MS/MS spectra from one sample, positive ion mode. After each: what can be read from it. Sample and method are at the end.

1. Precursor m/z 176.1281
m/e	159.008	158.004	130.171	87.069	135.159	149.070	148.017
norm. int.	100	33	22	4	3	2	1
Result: Tentative composition C8H18NO3+. Much of the strong signal is not assigned to this ion. It comes off at 15.2 min. Collision energy 35.

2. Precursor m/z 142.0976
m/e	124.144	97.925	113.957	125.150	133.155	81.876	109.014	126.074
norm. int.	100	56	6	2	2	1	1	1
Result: Composition C6H12N3O+; not identified further. This scan alone may not settle the call. Much of the strong signal is not assigned to this ion. It comes off at 15.3 min. Collision energy 35.

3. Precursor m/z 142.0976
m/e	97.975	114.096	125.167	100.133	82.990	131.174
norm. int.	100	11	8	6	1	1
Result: Composition C6H12N3O+; not identified further. This scan alone may not settle the call. Much of the strong signal is not assigned to this ion. It comes off at 15.3 min. Collision energy 35.

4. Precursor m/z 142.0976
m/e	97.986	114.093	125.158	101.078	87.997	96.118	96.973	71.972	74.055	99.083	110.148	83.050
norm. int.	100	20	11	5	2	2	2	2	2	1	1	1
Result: Composition C6H12N3O+; not identified further. This scan alone may not settle the call. Much of the strong signal is not assigned to this ion. It comes off at 15.3 min. Collision energy 35.

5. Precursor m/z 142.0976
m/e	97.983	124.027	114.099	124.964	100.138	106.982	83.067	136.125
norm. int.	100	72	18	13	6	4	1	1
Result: Composition C6H12N3O+; not identified further. This scan alone may not settle the call. Much of the strong signal is not assigned to this ion. It comes off at 15.4 min. Collision energy 35.

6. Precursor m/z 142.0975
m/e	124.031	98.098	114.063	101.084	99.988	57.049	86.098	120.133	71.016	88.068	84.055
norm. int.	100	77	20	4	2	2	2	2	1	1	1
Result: Composition C6H12N3O+; not identified further. This scan alone may not settle the call. Much of the strong signal is not assigned to this ion. It comes off at 15.4 min. Collision energy 35.

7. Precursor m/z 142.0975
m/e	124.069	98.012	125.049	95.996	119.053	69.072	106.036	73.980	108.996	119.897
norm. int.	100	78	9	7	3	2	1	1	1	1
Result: Tentative composition C6H12N3O+. This scan alone may not settle the call. Much of the strong signal is not assigned to this ion. It comes off at 15.4 min. Collision energy 35.

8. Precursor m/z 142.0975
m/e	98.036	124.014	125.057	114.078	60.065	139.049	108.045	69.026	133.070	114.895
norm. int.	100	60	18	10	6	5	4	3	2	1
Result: Tentative composition C6H12N3O+. This scan alone may not settle the call. Confidence 0.76. It comes off at 15.5 min. Collision energy 35.
Ranked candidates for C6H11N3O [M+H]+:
  11% Histidinol, NC(CO)Cc1c[nH]cn1
  89% not listed

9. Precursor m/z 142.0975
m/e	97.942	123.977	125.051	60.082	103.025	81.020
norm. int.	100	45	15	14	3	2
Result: Tentative composition C6H12N3O+. This scan alone may not settle the call. Much of the strong signal is not assigned to this ion. It comes off at 15.6 min. Collision energy 35.

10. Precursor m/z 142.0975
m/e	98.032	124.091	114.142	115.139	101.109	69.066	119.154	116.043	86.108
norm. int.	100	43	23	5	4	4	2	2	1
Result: Tentative composition C6H12N3O+. This scan alone may not settle the call. Much of the strong signal is not assigned to this ion. It comes off at 15.6 min. Collision energy 35.

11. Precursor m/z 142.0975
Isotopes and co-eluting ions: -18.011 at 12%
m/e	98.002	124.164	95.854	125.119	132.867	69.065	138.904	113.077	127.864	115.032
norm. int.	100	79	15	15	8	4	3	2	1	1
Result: Tentative composition C6H12N3O+. This scan alone may not settle the call. Much of the strong signal is not assigned to this ion. It comes off at 15.7 min. Collision energy 35.

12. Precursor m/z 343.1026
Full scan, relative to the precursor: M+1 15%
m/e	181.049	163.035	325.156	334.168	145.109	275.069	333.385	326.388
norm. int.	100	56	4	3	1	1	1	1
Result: Losses from the precursor: C6H10O5 to 181.049. [M+H]+ of C15H18O9; a weak lead is Caffeic acid hexoside, O=C(C=Cc1ccc(O)c(O)c1)OC1OC(CO)C(O)C(O)C1O or something close to it. Confidence 0.52. It comes off at 16.2 min. Collision energy 35.
Ranked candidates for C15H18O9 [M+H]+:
  34% Caffeic acid hexoside, O=C(C=Cc1ccc(O)c(O)c1)OC1OC(CO)C(O)C(O)C1O
  8% Glucocaffeic acid, O=C(O)C=Cc1ccc(OC2OC(CO)C(O)C(O)C2O)c(O)c1
  58% not listed

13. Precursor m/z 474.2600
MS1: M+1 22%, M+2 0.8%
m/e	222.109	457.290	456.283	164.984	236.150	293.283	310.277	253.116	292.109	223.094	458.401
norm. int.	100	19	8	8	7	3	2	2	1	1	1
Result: Main product ions: 236.150 C10H22NO5+, 222.109 C7H16N3O5+. [M+H]+ of C25H35N3O6; a weak lead is Di-dihydrocaffeoyl spermidine, O=C(CCc1ccc(O)c(O)c1)NCCCCNCCCNC(=O)CCc1ccc(O)c(O)c1 or something close to it. Confidence 0.52. It comes off at 17.2 min. Collision energy 35.
Ranked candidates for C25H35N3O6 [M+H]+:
  44% Di-dihydrocaffeoyl spermidine, O=C(CCc1ccc(O)c(O)c1)NCCCCNCCCNC(=O)CCc1ccc(O)c(O)c1
  56% not listed

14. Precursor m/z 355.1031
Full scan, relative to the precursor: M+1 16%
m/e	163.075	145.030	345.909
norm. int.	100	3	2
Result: [M+H]+ of C16H18O9; probably Chlorogenic Acid, O=C(C=Cc1ccc(O)c(O)c1)OC1CC(O)(C(=O)O)CC(O)C1O or a near isomer. This scan alone may not settle the call. Confidence 0.81. It comes off at 17.6 min. Collision energy 35.
Ranked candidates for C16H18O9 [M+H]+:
  43% Chlorogenic Acid, O=C(C=Cc1ccc(O)c(O)c1)OC1CC(O)(C(=O)O)CC(O)C1O
  10% Cryptochlorogenic acid, O=C(C=Cc1ccc(O)c(O)c1)OC1C(O)CC(O)(C(=O)O)CC1O
  8% 1-Caffeoylquinic acid, O=C(C=Cc1ccc(O)c(O)c1)OC1(C(=O)O)CC(O)C(O)C(O)C1
  3% O=C(C=Cc1ccc(O)c(O)c1)OC1CC(O)C(C(=O)O)C(O)C1O
  3% O=C(C=Cc1ccc(O)c(O)c1)OC(=O)C1(O)CC(O)C(O)C(O)C1
  33% not listed

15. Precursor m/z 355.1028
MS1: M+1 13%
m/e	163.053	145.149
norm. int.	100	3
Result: [M+H]+ of C16H18O9; probably Chlorogenic Acid, O=C(C=Cc1ccc(O)c(O)c1)OC1CC(O)(C(=O)O)CC(O)C1O or a near isomer. This scan alone may not settle the call. Confidence 0.81. It comes off at 17.6 min. Collision energy 35.
Ranked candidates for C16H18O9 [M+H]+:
  43% Chlorogenic Acid, O=C(C=Cc1ccc(O)c(O)c1)OC1CC(O)(C(=O)O)CC(O)C1O
  10% Cryptochlorogenic acid, O=C(C=Cc1ccc(O)c(O)c1)OC1C(O)CC(O)(C(=O)O)CC1O
  8% 1-Caffeoylquinic acid, O=C(C=Cc1ccc(O)c(O)c1)OC1(C(=O)O)CC(O)C(O)C(O)C1
  3% O=C(C=Cc1ccc(O)c(O)c1)OC1CC(O)C(C(=O)O)C(O)C1O
  3% O=C(C=Cc1ccc(O)c(O)c1)OC(=O)C1(O)CC(O)C(O)C(O)C1
  33% not listed

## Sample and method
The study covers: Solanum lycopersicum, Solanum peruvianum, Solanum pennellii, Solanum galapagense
MS platform: LTQ-FT (Thermo Fisher Scientific)
This injection: organism: Solanum pennellii; cultivar: LA0716; tissue: fruit
Title: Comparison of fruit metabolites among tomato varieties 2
